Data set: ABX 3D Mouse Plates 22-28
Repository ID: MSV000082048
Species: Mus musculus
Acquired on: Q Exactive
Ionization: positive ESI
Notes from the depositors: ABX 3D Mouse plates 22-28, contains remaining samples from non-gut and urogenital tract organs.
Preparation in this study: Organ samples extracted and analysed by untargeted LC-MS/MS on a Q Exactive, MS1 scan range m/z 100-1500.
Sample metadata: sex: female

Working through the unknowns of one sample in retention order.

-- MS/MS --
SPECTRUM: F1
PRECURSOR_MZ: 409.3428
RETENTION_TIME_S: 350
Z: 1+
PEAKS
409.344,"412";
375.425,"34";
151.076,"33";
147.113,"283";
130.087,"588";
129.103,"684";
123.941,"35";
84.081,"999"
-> A weak lead: FA 18:2 amide of lysine, C24H44N2O3, [M+H]+. (p = 0.50).
Annotated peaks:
409.344 = C24H45N2O3+ precursor
147.113 = C6H15N2O2+
130.087 = C6H12NO2+
129.103 = C6H13N2O+
84.081 = C5H10N+

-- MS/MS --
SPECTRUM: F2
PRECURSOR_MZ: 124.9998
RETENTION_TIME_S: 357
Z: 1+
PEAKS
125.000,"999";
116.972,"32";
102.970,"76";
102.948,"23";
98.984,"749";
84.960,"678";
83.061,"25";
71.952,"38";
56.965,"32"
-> Composition C2H6O4P+; not identified further. May be an in-source fragment.

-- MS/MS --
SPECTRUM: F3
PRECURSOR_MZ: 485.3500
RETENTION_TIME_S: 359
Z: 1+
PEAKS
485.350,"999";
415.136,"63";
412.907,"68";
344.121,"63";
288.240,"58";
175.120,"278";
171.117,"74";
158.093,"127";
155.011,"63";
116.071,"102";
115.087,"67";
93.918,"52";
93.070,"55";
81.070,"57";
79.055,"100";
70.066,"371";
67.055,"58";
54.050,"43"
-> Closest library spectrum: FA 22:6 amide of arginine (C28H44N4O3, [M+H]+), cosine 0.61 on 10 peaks; too weak to name it. No confident formula. Fragments with one fitting formula: 171.117 C13H15+, 158.093 C6H12N3O2+, 116.071 C5H10NO2+, 115.087 C5H11N2O+, 93.070 C7H9+, 81.070 C6H9+, 79.055 C6H7+, 70.066 C4H8N+, 67.055 C5H7+.

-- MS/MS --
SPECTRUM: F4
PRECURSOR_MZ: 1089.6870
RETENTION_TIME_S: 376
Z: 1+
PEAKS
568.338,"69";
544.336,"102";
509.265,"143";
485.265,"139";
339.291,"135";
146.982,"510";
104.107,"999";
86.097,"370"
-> Ion formula probably C54H104N2NaO14P2+. (p = 0.62).
Annotated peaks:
146.982 = C2H5NaO4P+
104.107 = C5H14NO+
86.097 = C5H12N+

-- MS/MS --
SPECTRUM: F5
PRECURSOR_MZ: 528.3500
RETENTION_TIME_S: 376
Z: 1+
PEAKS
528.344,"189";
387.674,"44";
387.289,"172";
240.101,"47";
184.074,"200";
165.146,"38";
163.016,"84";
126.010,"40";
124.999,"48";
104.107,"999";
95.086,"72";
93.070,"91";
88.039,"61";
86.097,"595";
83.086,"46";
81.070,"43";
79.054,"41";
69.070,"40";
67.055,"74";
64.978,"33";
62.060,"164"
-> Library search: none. No confident formula. Fragments with one fitting formula: 104.107 C5H14NO+, 95.086 C7H11+, 93.070 C7H9+, 88.039 C3H6NO2+, 86.097 C5H12N+, 67.055 C5H7+, 62.060 C2H8NO+.

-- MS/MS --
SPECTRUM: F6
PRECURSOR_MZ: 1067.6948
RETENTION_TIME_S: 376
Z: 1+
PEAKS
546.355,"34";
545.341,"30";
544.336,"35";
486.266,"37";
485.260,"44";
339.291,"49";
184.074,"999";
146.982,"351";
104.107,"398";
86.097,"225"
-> Ion formula probably C52H104N2NaO14P2+. What was isolated is the M+2 isotope of that ion. (p = 0.80)

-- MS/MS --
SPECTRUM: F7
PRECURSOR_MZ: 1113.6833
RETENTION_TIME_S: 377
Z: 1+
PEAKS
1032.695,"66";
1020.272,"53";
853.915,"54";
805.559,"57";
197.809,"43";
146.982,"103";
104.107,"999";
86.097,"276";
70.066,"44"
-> Ion formula probably C56H104N2NaO14P2+. Likely class: Glycerophospholipids. (p = 0.87).
Annotated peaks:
146.982 = C2H5NaO4P+
104.107 = C5H14NO+
86.097 = C5H12N+
70.066 = C4H8N+

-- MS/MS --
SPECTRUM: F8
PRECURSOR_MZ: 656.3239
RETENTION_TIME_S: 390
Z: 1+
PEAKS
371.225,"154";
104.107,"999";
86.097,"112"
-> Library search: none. No confident formula. Fragments with one fitting formula: 104.107 C5H14NO+, 86.097 C5H12N+.

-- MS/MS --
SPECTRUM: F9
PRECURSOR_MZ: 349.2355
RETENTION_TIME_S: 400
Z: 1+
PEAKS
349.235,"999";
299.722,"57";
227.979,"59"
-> Ion formula probably C19H34NaO4+. This ion alone may not settle the call.

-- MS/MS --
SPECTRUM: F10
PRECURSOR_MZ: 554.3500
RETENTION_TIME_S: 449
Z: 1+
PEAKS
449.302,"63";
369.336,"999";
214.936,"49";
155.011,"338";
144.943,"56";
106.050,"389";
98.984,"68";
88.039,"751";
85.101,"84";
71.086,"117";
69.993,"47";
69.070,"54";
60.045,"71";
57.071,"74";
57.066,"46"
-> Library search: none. No confident formula. Fragments with one fitting formula: 106.050 C3H8NO3+, 88.039 C3H6NO2+, 85.101 C6H13+, 71.086 C5H11+, 69.070 C5H9+, 60.045 C2H6NO+, 57.071 C4H9+.

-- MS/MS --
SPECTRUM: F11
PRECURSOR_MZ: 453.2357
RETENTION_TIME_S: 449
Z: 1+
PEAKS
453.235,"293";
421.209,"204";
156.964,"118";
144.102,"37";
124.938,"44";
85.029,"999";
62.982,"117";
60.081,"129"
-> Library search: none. No confident formula. Mass differences fit CH4O to 421.209. Fragments with one fitting formula: 85.029 C4H5O2+, 60.081 C3H10N+.

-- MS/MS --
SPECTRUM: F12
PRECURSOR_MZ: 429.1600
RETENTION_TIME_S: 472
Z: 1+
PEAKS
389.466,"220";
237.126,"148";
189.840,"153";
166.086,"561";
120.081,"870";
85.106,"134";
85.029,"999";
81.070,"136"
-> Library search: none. Formula candidates: C29H21N2O2+, score 0.51; C21H25N4O4S+, score 0.16. The first would be C29H20N2O2 as [M+H]+. Under C29H21N2O2+: peaks explained: 120.081 C8H10N+, 85.029 C4H5O2+, 81.070 C6H9+.

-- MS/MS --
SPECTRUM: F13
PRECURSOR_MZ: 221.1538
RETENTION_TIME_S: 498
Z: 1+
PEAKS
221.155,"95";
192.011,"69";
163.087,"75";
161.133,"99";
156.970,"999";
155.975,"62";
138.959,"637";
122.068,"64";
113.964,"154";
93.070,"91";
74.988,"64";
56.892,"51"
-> Ion formula probably C14H21O2+. Some main peaks are unassigned, so the spectrum may be mixed.

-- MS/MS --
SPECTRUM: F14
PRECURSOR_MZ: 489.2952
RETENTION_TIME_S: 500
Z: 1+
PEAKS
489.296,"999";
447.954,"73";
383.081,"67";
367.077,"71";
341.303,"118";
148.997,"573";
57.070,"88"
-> Ion C23H47NaO7P+, likely [M+Na]+ of C23H47O7P; structure open. Likely class: Glycerophospholipids. This scan alone may not settle the call. (p = 0.74).
Structure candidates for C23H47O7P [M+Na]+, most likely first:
CCCCCCCCCCCCCCCCCC(=O)OCC(O)COP(=O)(OC)OC (in silico) 0.11
CCCCCCCCCCCCCCCCCC(=O)OCC(O)COP(=O)(O)OCC (in silico) 0.04
something else 0.85
Annotated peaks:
489.296 = C23H47NaO7P+ precursor
148.997 = C2H7NaO4P+
57.070 = C4H9+

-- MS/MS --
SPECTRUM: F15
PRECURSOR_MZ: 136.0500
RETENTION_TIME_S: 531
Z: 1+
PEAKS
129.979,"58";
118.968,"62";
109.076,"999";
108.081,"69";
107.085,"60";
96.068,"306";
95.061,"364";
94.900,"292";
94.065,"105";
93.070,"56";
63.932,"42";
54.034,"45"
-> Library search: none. No confident formula.
